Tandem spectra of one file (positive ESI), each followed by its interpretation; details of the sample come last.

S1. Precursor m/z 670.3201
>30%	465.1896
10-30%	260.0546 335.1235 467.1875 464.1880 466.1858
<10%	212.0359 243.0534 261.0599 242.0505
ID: Candidate ion formulas, none certain: C36H48NO11+, score 0.12. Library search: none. RT 0.9 min.

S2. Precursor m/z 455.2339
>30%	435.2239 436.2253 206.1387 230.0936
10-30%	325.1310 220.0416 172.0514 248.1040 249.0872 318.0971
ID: Neutral losses: HF to 435.2239. No confident formula. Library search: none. RT 0.9 min.

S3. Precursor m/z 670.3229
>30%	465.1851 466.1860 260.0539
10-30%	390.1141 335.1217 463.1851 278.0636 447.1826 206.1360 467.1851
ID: Candidate ion formulas, none certain: C36H48NO11+, score 0.10. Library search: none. RT 0.9 min.

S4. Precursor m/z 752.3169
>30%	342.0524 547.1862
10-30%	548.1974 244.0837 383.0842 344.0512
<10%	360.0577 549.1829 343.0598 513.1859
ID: Candidate ion formulas, none certain: C36H50NO16+, score 0.09. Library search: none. RT 1.0 min.

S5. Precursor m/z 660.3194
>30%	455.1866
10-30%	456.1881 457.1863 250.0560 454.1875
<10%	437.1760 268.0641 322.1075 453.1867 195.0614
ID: Candidate ion formulas, none certain: C31H50NO14+, score 0.15. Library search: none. RT 1.0 min.

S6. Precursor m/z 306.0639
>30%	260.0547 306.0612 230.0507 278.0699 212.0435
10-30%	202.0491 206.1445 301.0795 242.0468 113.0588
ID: Neutral losses: CO to 278.0699, CH2O2 + H2O to 242.0468. No confident formula. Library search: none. RT 1.1 min.

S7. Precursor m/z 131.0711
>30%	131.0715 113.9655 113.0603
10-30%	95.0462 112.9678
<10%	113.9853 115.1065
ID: Neutral losses: H2O to 113.0603. Ion C6H11O3+, likely [M+H]+ of C6H10O3; structure open. RT 1.1 min.

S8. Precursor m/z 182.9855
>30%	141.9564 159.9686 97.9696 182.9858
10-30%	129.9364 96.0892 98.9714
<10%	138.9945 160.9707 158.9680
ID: Likely iron adduct ion: FeC5H7N2O2+. Confidence 0.70. RT 1.1 min.

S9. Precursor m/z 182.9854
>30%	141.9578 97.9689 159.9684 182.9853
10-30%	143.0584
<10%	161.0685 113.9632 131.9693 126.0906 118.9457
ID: Likely inorganic or metal-containing ion. Confidence 0.80. RT 1.1 min.

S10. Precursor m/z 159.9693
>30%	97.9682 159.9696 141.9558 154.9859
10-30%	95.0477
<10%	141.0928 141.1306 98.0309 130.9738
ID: Tentative composition C4H2NO4S+. A better scan would help confirm this. RT 1.2 min.

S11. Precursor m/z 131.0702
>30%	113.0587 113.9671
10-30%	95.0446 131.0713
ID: Neutral losses: H2O to 113.0587. Ion C6H11O3+, likely [M+H]+ of C6H10O3; structure open. Confidence 0.87. RT 1.2 min.
Chance of each structure for C6H10O3 [M+H]+: 5-hydroxy-6-methyloxan-2-one, CC1OC(=O)CCC1O 0.06; 4-Acetylbutyric acid, CC(=O)CCCC(=O)O 0.05; other 0.89

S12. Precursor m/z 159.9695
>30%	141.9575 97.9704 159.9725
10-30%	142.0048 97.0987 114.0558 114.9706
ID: Likely inorganic or metal-containing ion. Confidence 0.80. RT 1.3 min.

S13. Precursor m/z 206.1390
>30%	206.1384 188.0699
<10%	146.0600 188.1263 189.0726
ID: Tentative composition C9H20NO4+. RT 1.3 min.

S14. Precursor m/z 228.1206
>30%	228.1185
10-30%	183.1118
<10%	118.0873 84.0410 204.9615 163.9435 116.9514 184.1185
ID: The ion is C9H19NNaO4+. Another ion of the same compound would help confirm this. RT 1.3 min.

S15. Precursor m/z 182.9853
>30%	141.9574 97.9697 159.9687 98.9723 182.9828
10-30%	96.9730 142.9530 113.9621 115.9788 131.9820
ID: Likely iron adduct ion: FeC5H7N2O2+. Confidence 0.70. RT 1.3 min.

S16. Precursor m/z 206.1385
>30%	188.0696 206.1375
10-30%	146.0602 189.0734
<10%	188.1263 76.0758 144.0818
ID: The ion is C9H20NO4+. Much of the strong signal is not assigned to this ion. RT 1.4 min.

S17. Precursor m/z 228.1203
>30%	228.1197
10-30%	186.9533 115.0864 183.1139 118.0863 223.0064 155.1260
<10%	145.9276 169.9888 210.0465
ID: The ion is C9H19NNaO4+. Another ion of the same compound would help confirm this. RT 1.4 min.

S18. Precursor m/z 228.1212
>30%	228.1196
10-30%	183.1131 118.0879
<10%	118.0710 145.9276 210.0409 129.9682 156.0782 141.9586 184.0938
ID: The ion is C9H19NNaO4+. Another ion of the same compound would help confirm this. RT 1.4 min.

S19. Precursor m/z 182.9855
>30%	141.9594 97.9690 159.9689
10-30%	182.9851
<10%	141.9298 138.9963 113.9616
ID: Likely inorganic or metal-containing ion. Confidence 0.80. RT 1.4 min.

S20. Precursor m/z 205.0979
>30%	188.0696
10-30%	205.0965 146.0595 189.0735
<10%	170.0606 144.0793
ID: Neutral losses: NH3 to 188.0696. [M+H]+ of C11H12N2O2, probably Tryptophan, NC(Cc1c[nH]c2ccccc12)C(=O)O. Confidence 0.82. RT 1.5 min.
Chance of each structure for C11H12N2O2 [M+H]+: Tryptophan, NC(Cc1c[nH]c2ccccc12)C(=O)O 0.82; other 0.18

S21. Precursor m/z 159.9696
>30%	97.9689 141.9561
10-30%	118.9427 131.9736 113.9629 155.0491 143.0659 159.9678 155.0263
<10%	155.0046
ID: Neutral losses: CO to 131.9736, CH2O2 to 113.9629. Tentative composition C4H2NO4S+. A better scan would help confirm this. RT 1.5 min.

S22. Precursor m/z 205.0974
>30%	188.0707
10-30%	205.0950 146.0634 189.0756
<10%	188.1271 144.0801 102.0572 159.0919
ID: Neutral losses: NH3 to 188.0707. [M+H]+ of C11H12N2O2, probably Tryptophan, NC(Cc1c[nH]c2ccccc12)C(=O)O. A better scan would help confirm this. Confidence 0.72. RT 1.5 min.
Chance of each structure for C11H12N2O2 [M+H]+: Tryptophan, NC(Cc1c[nH]c2ccccc12)C(=O)O 0.72; other 0.28

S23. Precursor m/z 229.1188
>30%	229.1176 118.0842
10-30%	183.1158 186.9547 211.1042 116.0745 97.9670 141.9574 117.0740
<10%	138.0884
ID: The ion is C10H17N2O4+. A better scan would help confirm this. RT 1.5 min.

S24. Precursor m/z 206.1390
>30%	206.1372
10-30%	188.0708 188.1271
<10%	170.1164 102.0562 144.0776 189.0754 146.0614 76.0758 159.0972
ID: Neutral losses: H2O to 188.1271, 2 H2O to 170.1164. Tentative composition C9H20NO4+. RT 1.5 min.

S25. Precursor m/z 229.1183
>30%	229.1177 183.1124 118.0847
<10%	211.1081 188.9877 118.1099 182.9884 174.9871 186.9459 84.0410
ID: Neutral losses: H2O to 211.1081, CH2O2 to 183.1124. Ion C10H17N2O4+, likely [M+H]+ of C10H16N2O4; structure open. Confidence 0.83. RT 1.6 min.
Chance of each structure for C10H16N2O4 [M+H]+: Pyroglutamylvaline, CC(C)C(NC(=O)C1CCC(=O)N1)C(=O)O 0.25; other 0.75

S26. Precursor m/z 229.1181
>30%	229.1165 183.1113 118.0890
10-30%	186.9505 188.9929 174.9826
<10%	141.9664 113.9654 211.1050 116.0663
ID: Neutral losses: CH2O2 to 183.1113. The ion is C10H17N2O4+. A better scan would help confirm this. RT 1.6 min.

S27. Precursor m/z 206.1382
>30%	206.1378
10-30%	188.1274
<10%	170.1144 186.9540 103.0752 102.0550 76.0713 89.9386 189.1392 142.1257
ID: Neutral losses: H2O to 188.1274. The ion is C9H20NO4+. A better scan would help confirm this. RT 1.6 min.

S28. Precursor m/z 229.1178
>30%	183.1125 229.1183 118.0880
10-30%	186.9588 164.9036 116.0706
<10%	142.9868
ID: Neutral losses: CH2O2 to 183.1125. Ion C10H17N2O4+, likely [M+H]+ of C10H16N2O4; structure open. Likely class: Carboxylic acids and derivatives. Confidence 0.89. RT 1.6 min.
Chance of each structure for C10H16N2O4 [M+H]+: Pyroglutamylvaline, CC(C)C(NC(=O)C1CCC(=O)N1)C(=O)O 0.30; 3-(3,6-dioxo-5-propan-2-ylpiperazin-2-yl)propanoic acid, CC(C)C1NC(=O)C(CCC(=O)O)NC1=O 0.11; other 0.59

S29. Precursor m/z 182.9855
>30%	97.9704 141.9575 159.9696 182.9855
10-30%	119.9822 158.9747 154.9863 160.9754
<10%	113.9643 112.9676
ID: Likely inorganic or metal-containing ion. Confidence 0.80. RT 1.6 min.

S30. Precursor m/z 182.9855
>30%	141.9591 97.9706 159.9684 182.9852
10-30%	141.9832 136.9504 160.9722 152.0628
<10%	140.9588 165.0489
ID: Likely inorganic or metal-containing ion. Confidence 0.80. RT 1.7 min.

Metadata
Sample origin: Homo sapiens
Instrument: maXis
Preparation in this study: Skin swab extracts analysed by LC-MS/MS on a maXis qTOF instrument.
Material: skin swab extract
Study: skin swabs
Tags: skin swabs, lesions
